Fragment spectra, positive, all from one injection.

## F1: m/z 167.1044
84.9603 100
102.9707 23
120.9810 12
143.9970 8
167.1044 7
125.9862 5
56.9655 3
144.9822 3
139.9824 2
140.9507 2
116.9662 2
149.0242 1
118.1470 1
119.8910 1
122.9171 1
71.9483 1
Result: Reads as inorganic or metal-containing ion. Confidence 0.80. It comes off at 161 s.

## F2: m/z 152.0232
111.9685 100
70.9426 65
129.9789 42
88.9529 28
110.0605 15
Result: Reads as inorganic or metal-containing ion. Confidence 0.65. It comes off at 174 s.

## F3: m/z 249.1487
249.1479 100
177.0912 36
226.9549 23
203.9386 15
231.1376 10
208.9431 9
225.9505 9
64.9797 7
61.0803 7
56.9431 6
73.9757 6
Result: Ion formula C15H21O3+; adduct and structure open. This scan alone may not settle the call. It comes off at 254 s.

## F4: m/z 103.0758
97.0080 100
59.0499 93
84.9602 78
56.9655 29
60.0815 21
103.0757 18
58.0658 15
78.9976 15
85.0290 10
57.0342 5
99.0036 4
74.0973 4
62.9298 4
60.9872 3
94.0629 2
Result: Ion formula C5H11O2+; adduct and structure open. Some main peaks are unassigned, so the spectrum may be mixed. It comes off at 58 s.

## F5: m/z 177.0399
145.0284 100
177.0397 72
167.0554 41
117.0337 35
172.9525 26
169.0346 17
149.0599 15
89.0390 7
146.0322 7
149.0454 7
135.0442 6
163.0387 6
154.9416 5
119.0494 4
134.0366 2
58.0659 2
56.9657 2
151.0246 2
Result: Reads as siloxane background ion. This scan alone may not settle the call. Confidence 0.93. It comes off at 175 s.

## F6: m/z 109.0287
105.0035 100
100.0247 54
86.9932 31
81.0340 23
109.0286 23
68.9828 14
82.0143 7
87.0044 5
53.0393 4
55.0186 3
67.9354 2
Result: Ion formula C6H5O2+; adduct and structure open. Some main peaks are unassigned, so the spectrum may be mixed. It comes off at 13 s.

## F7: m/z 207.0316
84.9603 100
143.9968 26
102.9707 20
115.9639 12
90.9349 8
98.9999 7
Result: Reads as inorganic or metal-containing ion. Confidence 0.80. It comes off at 281 s.

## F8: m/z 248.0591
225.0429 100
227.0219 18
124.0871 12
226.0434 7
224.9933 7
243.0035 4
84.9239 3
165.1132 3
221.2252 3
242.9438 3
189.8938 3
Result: Reads as siloxane background ion. Confidence 0.95. It comes off at 279 s.

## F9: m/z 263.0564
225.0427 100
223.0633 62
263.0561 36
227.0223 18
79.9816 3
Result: Reads as siloxane background ion. Confidence 0.95. It comes off at 280 s.

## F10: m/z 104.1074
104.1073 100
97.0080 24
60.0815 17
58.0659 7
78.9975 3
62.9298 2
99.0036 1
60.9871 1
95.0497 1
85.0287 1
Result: Ion formula C5H14NO+; adduct and structure open. It comes off at 45 s.

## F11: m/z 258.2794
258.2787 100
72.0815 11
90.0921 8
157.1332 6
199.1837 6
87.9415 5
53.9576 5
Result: Ion formula C16H36NO+; adduct and structure open. It comes off at 316 s.

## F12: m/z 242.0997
242.0997 100 precursor
224.0891 11 C9H15NNaO4+
112.0370 10 C3H7NNaO2+
153.0518 6 C6H10NaO3+
170.9109 1
Result: [M+Na]+ of C9H17NO5, probably pantothenic acid, CC(C)(CO)C(O)C(=O)NCCC(=O)O. Confidence 0.85. It comes off at 33 s.
Chance of each structure for C9H17NO5 [M+Na]+: pantothenic acid, CC(C)(CO)C(O)C(=O)NCCC(=O)O (85%); not listed (15%)

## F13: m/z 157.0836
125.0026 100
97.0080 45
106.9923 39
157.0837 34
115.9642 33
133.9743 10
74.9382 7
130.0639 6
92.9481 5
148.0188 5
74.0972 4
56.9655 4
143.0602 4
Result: Tentative composition C6H14NaO3+. The call may need more than this one scan. Some main peaks are unassigned, so the spectrum may be mixed. It comes off at 56 s.

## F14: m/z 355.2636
355.2632 100 precursor
159.1163 17 C12H15+
213.1633 17 C16H21+
81.0703 12 C6H9+
107.0861 12 C8H11+
145.1009 12 C11H13+
105.0703 10 C8H9+
161.1326 10 C12H17+
101.0600 9 C5H9O2+
93.0703 9 C7H9+
245.1538 8 C16H21O2+
95.0860 8 C7H11+
173.1326 8 C13H17+
185.1337 7 C14H17+
273.1858 7 C18H25O2+
319.2415 7 C24H31+
227.1431 6 C16H19O+
109.1012 6 C8H13+
Result: Likely formula C24H38O4 ([M+H-2H2O]+, ion C24H35O2+). Confidence 0.74. It comes off at 296 s.

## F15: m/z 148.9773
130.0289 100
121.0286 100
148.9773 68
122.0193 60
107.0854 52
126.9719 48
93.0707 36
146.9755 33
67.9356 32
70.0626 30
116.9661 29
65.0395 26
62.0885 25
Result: Reads as inorganic or metal-containing ion. This scan alone may not settle the call. Confidence 0.73. It comes off at 268 s.

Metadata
Mass spectrometer: Q Exactive
Preparation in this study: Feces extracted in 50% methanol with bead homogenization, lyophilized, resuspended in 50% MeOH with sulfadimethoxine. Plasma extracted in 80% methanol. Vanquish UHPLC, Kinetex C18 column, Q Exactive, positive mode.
Extract: methanol-water methanol-water (1:1)
Strain: Sprague Dawley
Run type: medium control
Method: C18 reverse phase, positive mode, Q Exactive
Project: ONR Primary - Stool and Plasma
Repository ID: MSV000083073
